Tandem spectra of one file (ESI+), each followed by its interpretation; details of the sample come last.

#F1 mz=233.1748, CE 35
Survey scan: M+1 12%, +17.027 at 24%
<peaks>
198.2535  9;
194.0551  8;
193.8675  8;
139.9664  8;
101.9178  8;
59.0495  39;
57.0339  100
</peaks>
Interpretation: Best ion formula, uncertain: C12H25O4+. Estimated probability 0.89. Elutes at 11.9 min.
Chance of each structure: Tetrapropylene glycol, CC(O)COC(C)COC(C)COC(C)CO as [M+H-H2O]+ (0.05) | 3-[3-(3-prop-2-enoxypropoxy)propoxy]propan-1-ol, C=CCOCCCOCCCOCCCO as [M+H]+ (0.04) | CC=COC(C)COCC(C)OCC(C)O as [M+H]+ (in silico) (0.03) | none of these (0.88)
Fragment ions: 57.0339 C3H5O+ | 59.0495 C3H7O+

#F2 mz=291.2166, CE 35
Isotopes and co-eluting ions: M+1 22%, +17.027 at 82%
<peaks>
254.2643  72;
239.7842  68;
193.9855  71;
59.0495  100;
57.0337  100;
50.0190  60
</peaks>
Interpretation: Best ion formula, uncertain: C15H31O5+. Some main peaks are unassigned, so the spectrum may be mixed. Elutes at 11.9 min.

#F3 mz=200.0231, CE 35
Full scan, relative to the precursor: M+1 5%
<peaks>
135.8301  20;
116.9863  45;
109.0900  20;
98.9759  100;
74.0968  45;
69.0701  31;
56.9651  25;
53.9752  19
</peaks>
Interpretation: Reads as inorganic or metal-containing ion. Estimated probability 0.80. Elutes at 11.9 min.

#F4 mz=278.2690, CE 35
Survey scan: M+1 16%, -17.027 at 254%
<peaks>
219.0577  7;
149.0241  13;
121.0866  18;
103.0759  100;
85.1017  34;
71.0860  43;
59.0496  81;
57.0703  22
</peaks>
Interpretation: Tentatively 1-[2-(2-methoxyethoxy)ethoxy]decane, CCCCCCCCCCOCCOCCOC or a related isomer (C15H32O3, [M+NH4]+). Class: Organooxygen compounds. Estimated probability 0.52. Elutes at 11.8 min.
Chance of each structure for C15H32O3 [M+NH4]+: 1-[2-(2-methoxyethoxy)ethoxy]decane, CCCCCCCCCCOCCOCCOC (0.52) | 2-(1-decoxypropan-2-yloxy)ethanol, CCCCCCCCCCOCC(C)OCCO (0.04) | none of these (0.44)
Fragment ions: 57.0703 C4H9+ | 59.0496 C3H7O+ | 71.0860 C5H11+ | 85.1017 C6H13+ | 103.0759 C5H11O2+ | 121.0866 C5H13O3+

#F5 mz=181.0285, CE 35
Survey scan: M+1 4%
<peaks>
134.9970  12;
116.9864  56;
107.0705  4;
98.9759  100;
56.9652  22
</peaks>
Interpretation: Reads as inorganic or metal-containing ion. Estimated probability 0.80. Elutes at 11.9 min.

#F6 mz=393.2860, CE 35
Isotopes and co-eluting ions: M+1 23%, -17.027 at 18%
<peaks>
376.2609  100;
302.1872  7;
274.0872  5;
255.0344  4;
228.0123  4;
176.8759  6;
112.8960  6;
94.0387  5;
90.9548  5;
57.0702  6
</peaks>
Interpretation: [M+NH4]+ of C21H33N3O3; best candidate, uncertain: CC(C)(C)C(=O)Nc1cc(NC(=O)C(C)(C)C)cc(NC(=O)C(C)(C)C)c1. Class: Benzene and substituted derivatives. This scan alone may not settle the call. Estimated probability 0.55. Elutes at 11.8 min.
Chance of each structure for C21H33N3O3 [M+NH4]+: CC(C)(C)C(=O)Nc1cc(NC(=O)C(C)(C)C)cc(NC(=O)C(C)(C)C)c1 (0.55) | none of these (0.45)
Fragment ions: 57.0702 C4H9+ | 376.2609 C21H34N3O3+ (loss of NH3)

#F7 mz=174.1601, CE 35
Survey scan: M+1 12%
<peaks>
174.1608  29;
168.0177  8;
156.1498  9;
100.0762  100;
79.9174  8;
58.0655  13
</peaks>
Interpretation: Ion C8H20N3O+, likely [M+H]+ of C8H19N3O; structure open. Class: Carboxylic acids and derivatives. Estimated probability 0.84. Elutes at 11.9 min.
Fragment ions: 58.0655 C3H8N+ | 100.0762 C5H10NO+ (loss of C3H10N2) | 156.1498 C8H18N3+ (loss of H2O) | 174.1608 C8H20N3O+ (precursor)

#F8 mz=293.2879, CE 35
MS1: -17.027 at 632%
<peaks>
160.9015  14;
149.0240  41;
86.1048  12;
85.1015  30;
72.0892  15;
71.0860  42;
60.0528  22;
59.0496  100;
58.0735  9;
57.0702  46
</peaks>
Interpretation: Ion C16H38NO3+, likely [M+NH4]+ of C16H34O3; structure open. The selected precursor is its M+1 isotope peak. Estimated probability 0.89. Elutes at 11.9 min.

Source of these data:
Organism: Vibrio cholerae
MS platform: Thermo Fusion Orbitrap
Study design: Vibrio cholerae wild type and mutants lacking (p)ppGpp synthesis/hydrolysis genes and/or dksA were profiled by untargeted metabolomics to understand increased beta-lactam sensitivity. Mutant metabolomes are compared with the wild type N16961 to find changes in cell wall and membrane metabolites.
Strain: N16961 background
Method: hilic pos
Material: bacterial cells
This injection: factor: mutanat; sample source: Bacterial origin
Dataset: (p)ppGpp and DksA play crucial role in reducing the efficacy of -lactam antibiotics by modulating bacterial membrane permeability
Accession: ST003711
